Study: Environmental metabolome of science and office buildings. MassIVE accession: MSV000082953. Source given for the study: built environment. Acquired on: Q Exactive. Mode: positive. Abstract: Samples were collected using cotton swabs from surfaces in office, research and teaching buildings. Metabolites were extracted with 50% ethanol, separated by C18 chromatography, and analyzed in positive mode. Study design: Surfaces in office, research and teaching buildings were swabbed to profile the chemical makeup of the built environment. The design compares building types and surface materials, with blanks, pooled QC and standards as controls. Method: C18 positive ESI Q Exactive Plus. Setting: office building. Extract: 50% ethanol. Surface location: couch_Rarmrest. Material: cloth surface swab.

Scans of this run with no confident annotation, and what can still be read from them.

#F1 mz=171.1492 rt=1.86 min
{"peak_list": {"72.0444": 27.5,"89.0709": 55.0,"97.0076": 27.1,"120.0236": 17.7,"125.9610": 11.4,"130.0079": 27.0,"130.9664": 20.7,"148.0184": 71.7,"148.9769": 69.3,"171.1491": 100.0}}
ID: The ion is C9H19N2O+. This scan alone may not settle the call. Some main peaks are unassigned, so the spectrum may be mixed.

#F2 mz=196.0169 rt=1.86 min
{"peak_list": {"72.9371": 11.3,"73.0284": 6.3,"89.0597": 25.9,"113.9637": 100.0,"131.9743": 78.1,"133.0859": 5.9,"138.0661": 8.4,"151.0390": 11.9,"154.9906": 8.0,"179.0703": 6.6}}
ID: Likely iron adduct ion: FeC6H10N3O+.

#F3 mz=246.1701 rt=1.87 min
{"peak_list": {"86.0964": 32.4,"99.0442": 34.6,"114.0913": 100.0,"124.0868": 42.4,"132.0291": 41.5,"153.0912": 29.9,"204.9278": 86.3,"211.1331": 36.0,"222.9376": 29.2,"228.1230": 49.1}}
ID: Tentative composition C12H24NO4+.
